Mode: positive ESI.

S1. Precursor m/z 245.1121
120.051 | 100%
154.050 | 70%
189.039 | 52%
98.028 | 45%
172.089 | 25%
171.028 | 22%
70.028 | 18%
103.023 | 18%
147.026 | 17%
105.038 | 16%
Small ions: 70.028 C3H4NO+. RT = 31 s

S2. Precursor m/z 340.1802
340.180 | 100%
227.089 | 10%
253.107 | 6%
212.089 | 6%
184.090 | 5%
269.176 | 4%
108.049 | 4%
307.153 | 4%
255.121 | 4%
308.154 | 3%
No confident match or formula. RT = 33 s

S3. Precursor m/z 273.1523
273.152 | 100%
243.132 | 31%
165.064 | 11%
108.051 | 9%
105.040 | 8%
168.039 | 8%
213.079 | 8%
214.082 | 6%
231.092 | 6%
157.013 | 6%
Unassigned. RT = 32 s

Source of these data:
Organism or sample type: Rivulariaceae (cyanobacteria)
Acquired on: maXis
Preparation in this study: Cyanobacteria extracts and SPE fractions; UltiMate 3000 UPLC, Kinetex 1.7 um C18 column (50x2.1 mm), maXis Impact HD Q-TOF, ESI.
Method: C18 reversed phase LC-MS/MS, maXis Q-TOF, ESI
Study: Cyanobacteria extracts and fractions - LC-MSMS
